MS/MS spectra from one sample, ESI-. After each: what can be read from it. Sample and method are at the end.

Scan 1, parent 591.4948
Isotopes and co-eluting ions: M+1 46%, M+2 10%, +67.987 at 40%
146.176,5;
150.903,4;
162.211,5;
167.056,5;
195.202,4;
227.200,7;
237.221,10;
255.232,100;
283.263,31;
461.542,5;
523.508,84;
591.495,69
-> Likely formula C34H68O3 ([M-H+HCOONa]-, ion C35H68NaO5-). Likely class: Fatty Acyls. This ion alone may not settle the call. It comes off at 8.2 min. Energy setting: 35.
Assigned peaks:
227.200 C14H27O2-
255.232 C16H31O2-
283.263 C18H35O2-
523.508 C34H67O3-
591.495 C35H68NaO5- (precursor)

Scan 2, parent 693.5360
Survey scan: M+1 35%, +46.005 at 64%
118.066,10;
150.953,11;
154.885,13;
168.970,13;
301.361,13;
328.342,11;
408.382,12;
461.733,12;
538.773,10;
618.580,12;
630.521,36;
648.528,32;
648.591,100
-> Likely inorganic or metal-containing ion. It comes off at 8.4 min. Energy setting: 35.

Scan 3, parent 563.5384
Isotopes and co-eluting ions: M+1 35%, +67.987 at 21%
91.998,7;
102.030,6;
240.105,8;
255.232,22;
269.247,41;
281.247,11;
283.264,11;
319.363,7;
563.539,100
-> Tentative formulas, best first: C37H71O3-, score 0.75. Top candidate: [M-H]- of C37H72O3. Under C37H71O3-: peaks explained: 283.264 C18H35O2-, 281.247 C18H33O2-, 269.247 C17H33O2-, 255.232 C16H31O2-. It comes off at 8.7 min. Energy setting: 35.

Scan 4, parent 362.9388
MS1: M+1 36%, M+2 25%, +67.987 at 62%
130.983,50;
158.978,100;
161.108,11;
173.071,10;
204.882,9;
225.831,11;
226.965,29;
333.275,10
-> Likely inorganic or metal-containing ion. It comes off at 8.2 min. Energy setting: 35.

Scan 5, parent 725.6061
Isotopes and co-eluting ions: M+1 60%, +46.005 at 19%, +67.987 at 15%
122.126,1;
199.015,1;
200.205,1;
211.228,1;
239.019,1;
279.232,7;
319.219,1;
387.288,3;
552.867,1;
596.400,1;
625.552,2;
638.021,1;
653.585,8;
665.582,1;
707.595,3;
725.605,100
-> Ion formula probably C47H81O5-. A better scan would help confirm this. It comes off at 8.4 min. Energy setting: 35.
Assigned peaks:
279.232 C18H31O2-
387.288 C25H39O3-
625.552 C42H73O3-
653.585 C44H77O3-
665.582 C45H77O3-
707.595 C47H79O4-
725.605 C47H81O5- (precursor)

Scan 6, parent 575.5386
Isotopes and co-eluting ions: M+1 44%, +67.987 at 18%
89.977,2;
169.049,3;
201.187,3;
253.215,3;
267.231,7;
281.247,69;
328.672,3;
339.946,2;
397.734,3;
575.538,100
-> Ion formula probably C38H71O3-. A better scan would help confirm this. It comes off at 8.3 min. Energy setting: 35.
Chance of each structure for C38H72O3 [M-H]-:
[(E)-20-hydroxyicos-8-enyl] (E)-octadec-9-enoate, CCCCCCCCC=CCCCCCCCC(=O)OCCCCCCCC=CCCCCCCCCCCCO 11%
2-[(Z)-octadec-9-enoxy]ethyl (Z)-octadec-9-enoate, CCCCCCCCC=CCCCCCCCCOCCOC(=O)CCCCCCCC=CCCCCCCCC 7%
CCCCCCC(O)CC=CCCCCCCCC(=O)OCC=C(C)CCCC(C)CCCC(C)CCCC(C)C 4%
[(Z)-octadec-9-enoyl] icosanoate, CCCCCCCCC=CCCCCCCCC(=O)OC(=O)CCCCCCCCCCCCCCCCCCC 4%
other 74%
Assigned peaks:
253.215 C16H29O2-
267.231 C17H31O2-
281.247 C18H33O2-
575.538 C38H71O3- (precursor)

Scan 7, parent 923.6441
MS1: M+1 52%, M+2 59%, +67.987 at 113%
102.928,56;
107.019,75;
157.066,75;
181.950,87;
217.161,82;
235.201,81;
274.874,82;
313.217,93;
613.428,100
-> Ion formula probably C49H93N2NaO10P-. This ion alone may not settle the call. It comes off at 8.4 min. Energy setting: 35.
Assigned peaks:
157.066 C11H9O-
181.950 C2HNO7P-
217.161 C15H21O-
235.201 C11H27N2O3-
313.217 C21H29O2-

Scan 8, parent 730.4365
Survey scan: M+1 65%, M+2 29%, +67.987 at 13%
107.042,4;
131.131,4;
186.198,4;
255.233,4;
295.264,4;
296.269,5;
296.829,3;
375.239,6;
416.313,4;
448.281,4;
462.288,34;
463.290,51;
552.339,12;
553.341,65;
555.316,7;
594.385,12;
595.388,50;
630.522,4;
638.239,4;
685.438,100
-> Tentative formulas, best first: C37H64NO13-, score 0.22. It comes off at 8.2 min. Energy setting: 35.

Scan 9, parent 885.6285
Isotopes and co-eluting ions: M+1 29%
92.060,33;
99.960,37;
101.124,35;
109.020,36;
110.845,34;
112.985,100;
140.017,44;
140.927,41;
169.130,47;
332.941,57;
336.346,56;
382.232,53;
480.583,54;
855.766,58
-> Ion formula probably C46H91N2NaO10P-. This ion alone may not settle the call. Much of the strong signal is not assigned to this ion. It comes off at 8.7 min. Energy setting: 35.

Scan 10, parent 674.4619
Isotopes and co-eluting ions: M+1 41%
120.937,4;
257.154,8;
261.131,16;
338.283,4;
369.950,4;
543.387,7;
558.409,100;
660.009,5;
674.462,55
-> Tentative formulas, best first: C32H69NO11P-, score 0.55; C39H64NO8-, score 0.32. Under C32H69NO11P-: fragment formulas: 558.409 C27H61NO8P-, 543.387 C30H55O8-, 261.131 C12H21O6-. It comes off at 8.5 min. Energy setting: 35.

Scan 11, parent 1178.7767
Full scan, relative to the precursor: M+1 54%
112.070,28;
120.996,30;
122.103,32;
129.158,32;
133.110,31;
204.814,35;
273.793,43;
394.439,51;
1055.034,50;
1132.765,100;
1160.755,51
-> Composition C61H112NO20-; not identified further. A better scan would help confirm this. Much of the strong signal is not assigned to this ion. It comes off at 8.6 min. Energy setting: 35.

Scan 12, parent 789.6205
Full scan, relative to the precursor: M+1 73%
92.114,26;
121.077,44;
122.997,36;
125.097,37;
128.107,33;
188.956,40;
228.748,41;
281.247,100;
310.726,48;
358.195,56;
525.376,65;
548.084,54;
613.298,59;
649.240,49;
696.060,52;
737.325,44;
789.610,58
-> Composition C48H85O8-; not identified further. A better scan would help confirm this. Much of the strong signal is not assigned to this ion. It comes off at 8.5 min. Energy setting: 35.

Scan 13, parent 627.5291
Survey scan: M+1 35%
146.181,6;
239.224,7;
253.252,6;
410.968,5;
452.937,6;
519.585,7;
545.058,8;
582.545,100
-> Likely inorganic or metal-containing ion. It comes off at 8.6 min. Energy setting: 35.

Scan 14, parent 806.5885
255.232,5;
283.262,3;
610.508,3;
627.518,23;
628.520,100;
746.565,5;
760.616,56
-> Probably PC 34:0, C42H84NO8P, as [M+HCOO]-. A better scan would help confirm this. The spectrum may be mixed. It comes off at 8.3 min. Energy setting: 35.
Assigned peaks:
255.232 C16H31O2-
627.518 C37H71O7-
746.565 C41H81NO8P-

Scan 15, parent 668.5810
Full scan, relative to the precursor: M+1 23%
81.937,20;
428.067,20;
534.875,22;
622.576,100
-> Ion formula probably C40H78NO6-. It comes off at 8.5 min. Energy setting: 35.
Assigned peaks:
622.576 C39H76NO4-

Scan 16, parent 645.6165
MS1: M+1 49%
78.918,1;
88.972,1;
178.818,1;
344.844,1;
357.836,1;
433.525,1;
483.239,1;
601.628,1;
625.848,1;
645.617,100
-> Likely inorganic or metal-containing ion. It comes off at 8.7 min. Energy setting: 35.

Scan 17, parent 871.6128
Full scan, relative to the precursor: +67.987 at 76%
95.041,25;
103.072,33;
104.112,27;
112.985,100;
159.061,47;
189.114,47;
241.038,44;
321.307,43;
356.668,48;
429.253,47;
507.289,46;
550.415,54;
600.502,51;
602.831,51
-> Ion formula probably C45H89N2NaO10P-. This ion alone may not settle the call. It comes off at 8.3 min. Energy setting: 35.

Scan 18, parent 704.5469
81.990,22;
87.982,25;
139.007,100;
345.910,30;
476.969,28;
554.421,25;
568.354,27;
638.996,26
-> Ion formula probably C40H75NNaO7-. This ion alone may not settle the call. Much of the strong signal is not assigned to this ion. It comes off at 8.6 min. Energy setting: 35.

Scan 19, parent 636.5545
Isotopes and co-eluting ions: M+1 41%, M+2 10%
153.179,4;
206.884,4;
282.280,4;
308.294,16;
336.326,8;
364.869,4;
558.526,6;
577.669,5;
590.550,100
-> Ion formula probably C39H74NO5-. It comes off at 8.7 min. Energy setting: 35.
Assigned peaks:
282.280 C18H36NO-
308.294 C20H38NO-
336.326 C22H42NO-
558.526 C37H68NO2-
590.550 C38H72NO3-

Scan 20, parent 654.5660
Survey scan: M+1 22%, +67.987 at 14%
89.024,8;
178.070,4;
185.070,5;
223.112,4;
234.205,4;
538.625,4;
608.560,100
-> Ion formula probably C39H76NO6-. It comes off at 8.6 min. Energy setting: 35.
Assigned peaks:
89.024 C3H5O3-
178.070 C6H12NO5-
223.112 C16H15O-
608.560 C38H74NO4-

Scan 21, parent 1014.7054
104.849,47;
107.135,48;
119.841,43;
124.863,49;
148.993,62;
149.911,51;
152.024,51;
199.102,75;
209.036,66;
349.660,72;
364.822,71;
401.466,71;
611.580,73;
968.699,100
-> Ion formula probably C59H101NO10P-. A better scan would help confirm this. Much of the strong signal is not assigned to this ion. It comes off at 8.3 min. Energy setting: 35.

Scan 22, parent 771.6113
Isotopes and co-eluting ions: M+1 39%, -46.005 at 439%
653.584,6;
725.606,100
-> Ion formula probably C48H83O7-. This ion alone may not settle the call. It comes off at 8.4 min. Energy setting: 35.
Assigned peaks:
653.584 C44H77O3-
725.606 C47H81O5-

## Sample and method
Organism or sample type: Homo sapiens
MS platform: Obitrap ID-X Tribrid
Decomposition stage: Skeletonised
Time: 219 days post-mortem
Material: tibial bone
Clinical group: deceased body donor
Method: HILIC, negative ESI, metabolomics
Title: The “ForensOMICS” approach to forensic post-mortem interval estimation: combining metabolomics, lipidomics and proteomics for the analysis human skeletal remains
